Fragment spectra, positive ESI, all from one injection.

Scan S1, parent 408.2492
- 222.1234 | 116 <C11H16N3O2+>;
- 223.1075 | 233 <C11H15N2O3+>;
- 306.1811 | 753 <C16H24N3O3+>;
- 307.1652 | 58 <C16H23N2O4+>;
- 324.1917 | 560 <C16H26N3O4+ (C5H8O lost)>;
- 372.2278 | 393 <C21H30N3O3+ (2 H2O lost)>;
- 390.2386 | 1000 <C21H32N3O4+ (H2O lost)>;
- 408.2487 | 955 <precursor>
Which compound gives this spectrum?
Best ion formula, uncertain: C21H34N3O5+. Retention 14.6 min.

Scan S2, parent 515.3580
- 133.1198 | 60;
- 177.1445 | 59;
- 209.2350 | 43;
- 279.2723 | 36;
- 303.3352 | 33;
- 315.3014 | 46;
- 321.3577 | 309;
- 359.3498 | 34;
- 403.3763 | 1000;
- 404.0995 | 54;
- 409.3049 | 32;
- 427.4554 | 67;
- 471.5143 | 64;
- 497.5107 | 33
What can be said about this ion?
Ion formula C28H51O8+; adduct and structure open. A better scan would help confirm this. Retention 14.6 min.

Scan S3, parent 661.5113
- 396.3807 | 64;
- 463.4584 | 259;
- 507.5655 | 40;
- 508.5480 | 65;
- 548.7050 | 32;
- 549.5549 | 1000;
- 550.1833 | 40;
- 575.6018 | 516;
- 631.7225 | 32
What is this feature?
Likely inorganic or metal-containing ion. A better scan would help confirm this. Retention 15.0 min.

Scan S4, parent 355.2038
- 149.0596 | 119;
- 175.0152 | 252 <C6H8O4P+>;
- 177.0906 | 36;
- 231.0777 | 1000 <C10H16O4P+>;
- 287.1404 | 185 <C14H24O4P+ (C5H8 lost)>;
- 299.1405 | 46 <C15H24O4P+ (C4H8 lost)>
Which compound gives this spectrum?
Best ion formula, uncertain: C19H32O4P+. Retention 15.1 min.

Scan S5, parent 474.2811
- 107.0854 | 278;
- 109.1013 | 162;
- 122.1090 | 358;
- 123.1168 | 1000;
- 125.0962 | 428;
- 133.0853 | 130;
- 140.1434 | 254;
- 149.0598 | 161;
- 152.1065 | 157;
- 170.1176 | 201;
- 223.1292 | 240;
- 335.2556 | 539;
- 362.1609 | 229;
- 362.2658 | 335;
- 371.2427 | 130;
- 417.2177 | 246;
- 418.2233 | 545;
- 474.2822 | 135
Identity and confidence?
Formula candidates: C27H40NO6+ (95% of fragment height). Small ions: 140.1434 C9H18N+, 123.1168 C9H15+, 109.1013 C8H13+, 107.0854 C8H11+. Retention 14.9 min.

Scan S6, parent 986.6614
- 117.0909 | 80 <C6H13O2+>;
- 121.0647 | 191 <C8H9O+>;
- 131.0701 | 133 <C6H11O3+>;
- 133.0858 | 1000 <C6H13O3+>;
- 135.0802 | 47 <C9H11O+>;
- 147.0802 | 190 <C10H11O+>;
- 149.0959 | 117 <C10H13O+>;
- 163.1114 | 75 <C11H15O+>;
- 165.0908 | 138 <C10H13O2+>;
- 175.0961 | 60 <C8H15O4+>;
- 177.1118 | 199 <C8H17O4+>;
- 191.1063 | 49 <C12H15O2+>;
- 193.1224 | 44 <C12H17O2+>;
- 209.1170 | 33;
- 247.2053 | 667 <C17H27O+>;
- 273.2209 | 70 <C19H29O+>;
- 289.2526 | 55 <C20H33O+>;
- 291.2315 | 622 <C19H31O2+>
Which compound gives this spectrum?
Tentatively CCCCCCCCCc1ccc(OCCOCCOCCOCCOCCOCCOCCOCCOCCOCCOCCOCCOCCOCCOCCOCCOCCO)cc1 (C49H92O18, [M+NH4]+). Retention 15.2 min.
Ranked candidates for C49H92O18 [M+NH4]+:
  CCCCCCCCCc1ccc(OCCOCCOCCOCCOCCOCCOCCOCCOCCOCCOCCOCCOCCOCCOCCOCCOCCO)cc1: 60%
  none of these: 40%

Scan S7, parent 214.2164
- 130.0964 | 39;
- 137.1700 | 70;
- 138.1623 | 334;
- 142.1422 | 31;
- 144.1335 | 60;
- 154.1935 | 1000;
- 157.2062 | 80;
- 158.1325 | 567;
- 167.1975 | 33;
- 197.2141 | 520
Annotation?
Best ion formula, uncertain: C13H28NO+. A better scan would help confirm this. Much of the strong signal is not assigned to this ion. Retention 15.2 min.

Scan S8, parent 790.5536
- 133.0859 | 123 <C6H13O3+>;
- 227.2003 | 1000 <C14H27O2+>;
- 605.5491 | 61
Which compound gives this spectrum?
Tentatively CCCCCCCCCCCC(=O)OCCOCCOCCOCCOCCOCCOCCOCCOCCOCCOCCOCCOCCO or a related isomer (C38H76O15, [M+NH4]+). A better scan would help confirm this. Retention 15.0 min.
Ranked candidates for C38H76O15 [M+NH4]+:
  CCCCCCCCCCCC(=O)OCCOCCOCCOCCOCCOCCOCCOCCOCCOCCOCCOCCOCCO: 61%
  none of these: 39%

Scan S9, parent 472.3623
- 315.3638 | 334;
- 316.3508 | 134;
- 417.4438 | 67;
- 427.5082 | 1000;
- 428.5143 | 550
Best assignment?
Best ion formula, uncertain: C26H50NO6+. A better scan would help confirm this. Much of the strong signal is not assigned to this ion. Retention 15.3 min.

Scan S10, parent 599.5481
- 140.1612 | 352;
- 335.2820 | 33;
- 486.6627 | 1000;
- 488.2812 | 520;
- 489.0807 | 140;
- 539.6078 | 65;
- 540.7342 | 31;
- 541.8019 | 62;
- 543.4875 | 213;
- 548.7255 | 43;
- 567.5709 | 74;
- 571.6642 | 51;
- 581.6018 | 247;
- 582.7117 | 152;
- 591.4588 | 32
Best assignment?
Best ion formula, uncertain: C35H67N8+. A better scan would help confirm this. Retention 15.0 min.

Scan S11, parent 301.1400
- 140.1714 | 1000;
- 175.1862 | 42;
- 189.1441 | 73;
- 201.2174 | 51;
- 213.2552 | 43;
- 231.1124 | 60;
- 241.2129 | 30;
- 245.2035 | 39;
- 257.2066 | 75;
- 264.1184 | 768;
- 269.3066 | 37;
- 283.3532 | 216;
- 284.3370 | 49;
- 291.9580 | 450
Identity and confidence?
Best ion formula, uncertain: C16H22NaO4+. A better scan would help confirm this. Much of the strong signal is not assigned to this ion. Retention 14.9 min.

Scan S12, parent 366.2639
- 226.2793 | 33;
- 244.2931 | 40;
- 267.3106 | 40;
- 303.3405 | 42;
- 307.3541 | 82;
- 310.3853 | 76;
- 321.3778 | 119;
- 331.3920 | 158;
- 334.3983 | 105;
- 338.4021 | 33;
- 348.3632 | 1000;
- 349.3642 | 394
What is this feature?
Best ion formula, uncertain: C21H36NO4+. A better scan would help confirm this. Much of the strong signal is not assigned to this ion. Retention 14.6 min.

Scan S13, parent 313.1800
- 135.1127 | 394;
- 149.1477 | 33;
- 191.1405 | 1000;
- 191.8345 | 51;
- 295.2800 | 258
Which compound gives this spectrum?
Ion formula C20H25O3+; adduct and structure open. A better scan would help confirm this. Much of the strong signal is not assigned to this ion. Retention 14.6 min.

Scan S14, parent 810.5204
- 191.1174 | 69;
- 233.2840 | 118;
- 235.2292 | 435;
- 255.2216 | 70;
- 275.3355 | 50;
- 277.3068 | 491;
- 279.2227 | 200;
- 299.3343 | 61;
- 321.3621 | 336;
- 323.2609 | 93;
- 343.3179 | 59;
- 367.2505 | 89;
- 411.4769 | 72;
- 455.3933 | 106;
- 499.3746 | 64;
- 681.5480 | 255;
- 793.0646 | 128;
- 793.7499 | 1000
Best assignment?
Ion formula C40H76NO15+; adduct and structure open. A better scan would help confirm this. Much of the strong signal is not assigned to this ion. Retention 15.0 min.

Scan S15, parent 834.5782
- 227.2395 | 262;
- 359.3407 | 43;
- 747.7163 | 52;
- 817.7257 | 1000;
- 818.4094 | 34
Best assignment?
Best ion formula, uncertain: C40H84NO16+. A better scan would help confirm this. Much of the strong signal is not assigned to this ion. Retention 14.9 min.

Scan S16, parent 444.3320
- 121.0648 | 391 <C8H9O+>;
- 133.0859 | 587;
- 147.0804 | 61 <C10H11O+>;
- 165.0909 | 506 <C10H13O2+>;
- 177.1121 | 103;
- 209.1170 | 227 <C12H17O3+>;
- 227.1276 | 75 <C12H19O4+>;
- 233.1898 | 177 <C16H25O+ (piece *CCOc1ccc(C(C)(C)CC(C)(C)C)cc1)>;
- 271.1539 | 64 <C14H23O5+>;
- 277.2162 | 299;
- 315.1801 | 1000 <C16H27O6+ (piece *c1ccc(OCCOCCOCCOCCOCCO)cc1)>;
- 427.3050 | 105 <C24H43O6+ (NH3 lost)>
What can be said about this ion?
[M+NH4]+ of C24H42O6, probably CC(C)(C)CC(C)(C)c1ccc(OCCOCCOCCOCCOCCO)cc1. Retention 15.1 min.
Ranked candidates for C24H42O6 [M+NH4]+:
  CC(C)(C)CC(C)(C)c1ccc(OCCOCCOCCOCCOCCO)cc1: 71%
  CCCCCC(C)(C)c1ccc(OCCOCCOCCOCCOCCO)cc1: 4%
  none of these: 25%

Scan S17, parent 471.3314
- 93.0699 | 51 <C7H9+>;
- 121.0647 | 1000 <C8H9O+>;
- 133.0859 | 901;
- 147.0804 | 240 <C10H11O+>;
- 149.0959 | 59 <C10H13O+>;
- 163.1116 | 35;
- 165.0908 | 783 <C10H13O2+>;
- 177.1119 | 148;
- 209.1169 | 202 <C12H17O3+>;
- 233.1897 | 692 <C16H25O+>;
- 271.1536 | 44 <C14H23O5+>;
- 277.2161 | 722 <C18H29O2+>;
- 315.1804 | 35;
- 359.2064 | 97 <C18H31O7+>;
- 415.2025 | 31
Best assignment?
Tentatively CC(C)(C)CC(C)(C)c1ccc(OCCOCCOCCOCCOCCOCCO)cc1 (C26H46O7, [M+H]+). Class: Benzene and substituted derivatives. Retention 15.0 min.
Ranked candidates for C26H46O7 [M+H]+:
  CC(C)(C)CC(C)(C)c1ccc(OCCOCCOCCOCCOCCOCCO)cc1: 67%
  none of these: 33%

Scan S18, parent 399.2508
- 95.0857 | 84 <C7H11+>;
- 98.9842 | 662 <H4O4P+>;
- 101.0961 | 320 <C6H13O+ (piece *CCOCCCC)>;
- 109.1012 | 102 <C8H13+>;
- 123.1167 | 73 <C9H15+>;
- 124.9999 | 229 <C2H6O4P+>;
- 135.0809 | 48 <C9H11O+>;
- 140.1435 | 60;
- 143.0103 | 562 <C2H8O5P+>;
- 149.0598 | 126 <C9H9O2+>;
- 149.1324 | 54 <C11H17+>;
- 151.1484 | 46 <C11H19+>;
- 159.1174 | 45 <C12H15+>;
- 161.1328 | 67 <C12H17+>;
- 195.1376 | 232 <C12H19O2+>;
- 199.0728 | 1000 <C6H16O5P+>;
- 381.3172 | 101;
- 399.2460 | 70 <precursor>
Which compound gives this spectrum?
[M+H]+ of C18H39O7P, probably Tri(butoxyethyl)phosphate, CCCCOCCOP(=O)(OCCOCCCC)OCCOCCCC. Retention 14.6 min.
Ranked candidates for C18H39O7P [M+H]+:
  Tri(butoxyethyl)phosphate, CCCCOCCOP(=O)(OCCOCCCC)OCCOCCCC: 76%
  none of these: 24%

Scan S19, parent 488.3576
- 121.0648 | 454 <C8H9O+>;
- 133.0860 | 1000;
- 147.0805 | 126 <C10H11O+>;
- 165.0910 | 711 <C10H13O2+>;
- 167.1068 | 39;
- 177.1120 | 278;
- 191.1067 | 43 <C12H15O2+>;
- 209.1171 | 307 <C12H17O3+>;
- 221.1379 | 32;
- 233.1899 | 361 <C16H25O+ (piece *CCOc1ccc(C(C)(C)CC(C)(C)C)cc1)>;
- 253.1432 | 30;
- 259.2060 | 34;
- 271.1539 | 110 <C14H23O5+>;
- 277.2164 | 786;
- 315.1802 | 100 <C16H27O6+>;
- 321.2425 | 89;
- 359.2065 | 833 <C18H31O7+ (piece *c1ccc(OCCOCCOCCOCCOCCOCCO)cc1)>;
- 471.3314 | 199 <C26H47O7+ (NH3 lost)>
Which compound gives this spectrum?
[M+NH4]+ of C26H46O7, probably CC(C)(C)CC(C)(C)c1ccc(OCCOCCOCCOCCOCCOCCO)cc1. Retention 14.7 min.
Ranked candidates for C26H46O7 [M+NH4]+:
  CC(C)(C)CC(C)(C)c1ccc(OCCOCCOCCOCCOCCOCCO)cc1: 73%
  none of these: 27%

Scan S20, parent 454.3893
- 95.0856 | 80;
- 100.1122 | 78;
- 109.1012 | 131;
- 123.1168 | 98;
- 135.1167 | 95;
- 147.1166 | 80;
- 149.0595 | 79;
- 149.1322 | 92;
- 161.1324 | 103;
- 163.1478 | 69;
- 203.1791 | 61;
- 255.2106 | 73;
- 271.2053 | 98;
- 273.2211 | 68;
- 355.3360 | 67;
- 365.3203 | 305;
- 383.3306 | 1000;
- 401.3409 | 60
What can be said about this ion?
Formula candidates: C27H52NO4+ (87% of fragment height). Small ions: 163.1478 C12H19+, 161.1324 C12H17+, 149.1322 C11H17+, 147.1166 C11H15+, 135.1167 C10H15+, 123.1168 C9H15+, 109.1012 C8H13+, 100.1122 C6H14N+, 95.0856 C7H11+. Retention 15.0 min.

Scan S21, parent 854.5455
- 103.0390 | 1000 <C4H7O3+>;
- 121.0648 | 74 <C8H9O+>;
- 133.0859 | 62 <C6H13O3+>;
- 147.0651 | 91 <C6H11O4+>;
- 147.0804 | 69 <C10H11O+>;
- 165.0908 | 65 <C10H13O2+>;
- 233.1897 | 209 <C16H25O+>;
- 235.1175 | 31;
- 277.2162 | 251 <C18H29O2+>
What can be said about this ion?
Tentatively CCCCCCCCc1ccc(OCCOCCOCCOCCOCCOCCOCCOCCOCCOCCOCCOCCOCCOCC(=O)O)cc1 or a related isomer (C42H76O16, [M+NH4]+). Retention 14.7 min.
Ranked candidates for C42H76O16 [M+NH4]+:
  CCCCCCCCc1ccc(OCCOCCOCCOCCOCCOCCOCCOCCOCCOCCOCCOCCOCCOCC(=O)O)cc1: 30%
  CC(C)(C)CC(C)(C)c1ccc(OCCOCCOCCOCCOCCOCCOCCOCCOCCOCCOCCOCCOCCOCC(=O)O)cc1 (in silico): 12%
  none of these: 58%

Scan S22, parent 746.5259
- 133.0858 | 117 <C6H13O3+>;
- 227.2003 | 1000 <C14H27O2+>
Which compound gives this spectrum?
Tentatively CCCCCCCCCCCC(=O)OCCOCCOCCOCCOCCOCCOCCOCCOCCOCCOCCOCCO or a related isomer (C36H72O14, [M+NH4]+). Class: Fatty Acyls. Retention 15.2 min.
Ranked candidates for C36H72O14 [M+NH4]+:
  CCCCCCCCCCCC(=O)OCCOCCOCCOCCOCCOCCOCCOCCOCCOCCOCCOCCO: 51%
  none of these: 49%

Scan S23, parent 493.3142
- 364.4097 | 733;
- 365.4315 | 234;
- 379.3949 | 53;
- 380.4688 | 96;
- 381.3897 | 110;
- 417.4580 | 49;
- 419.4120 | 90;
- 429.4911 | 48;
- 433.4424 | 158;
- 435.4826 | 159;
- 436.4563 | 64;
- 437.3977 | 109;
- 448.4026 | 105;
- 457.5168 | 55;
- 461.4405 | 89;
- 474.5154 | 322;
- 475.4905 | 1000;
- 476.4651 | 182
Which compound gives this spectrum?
Ion formula C26H46NaO7+; adduct and structure open. This ion alone may not settle the call. Retention 15.1 min.

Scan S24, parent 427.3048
- 93.0700 | 46 <C7H9+>;
- 121.0648 | 1000 <C8H9O+>;
- 133.0859 | 792;
- 147.0804 | 182 <C10H11O+>;
- 149.0959 | 38;
- 165.0909 | 824 <C10H13O2+>;
- 177.1120 | 97;
- 209.1170 | 246 <C12H17O3+>;
- 227.1275 | 59 <C12H19O4+>;
- 233.1898 | 424 <C16H25O+>;
- 271.1541 | 56 <C14H23O5+>;
- 277.2162 | 440 <C18H29O2+>;
- 315.1801 | 326 <C16H27O6+>
Which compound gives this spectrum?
Tentatively CC(C)(C)CC(C)(C)c1ccc(OCCOCCOCCOCCOCCO)cc1 (C24H42O6, [M+H]+). Retention 15.1 min.
Ranked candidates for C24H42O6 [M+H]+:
  CC(C)(C)CC(C)(C)c1ccc(OCCOCCOCCOCCOCCO)cc1: 69%
  CCCCCC(C)(C)c1ccc(OCCOCCOCCOCCOCCO)cc1: 4%
  none of these: 27%

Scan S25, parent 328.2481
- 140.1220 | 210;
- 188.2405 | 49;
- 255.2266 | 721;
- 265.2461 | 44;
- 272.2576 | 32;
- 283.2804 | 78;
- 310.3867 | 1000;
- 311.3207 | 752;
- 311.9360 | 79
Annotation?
Ion formula C18H34NO4+; adduct and structure open. A better scan would help confirm this. Much of the strong signal is not assigned to this ion. Retention 14.8 min.

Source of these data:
Source: Homo sapiens
Instrument: LTQ Orbitrap Velos
Time: 36 h
Material: primary human airway epithelial cells
Method: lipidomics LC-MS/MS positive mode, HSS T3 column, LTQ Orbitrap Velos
Treatment: mock infection
Data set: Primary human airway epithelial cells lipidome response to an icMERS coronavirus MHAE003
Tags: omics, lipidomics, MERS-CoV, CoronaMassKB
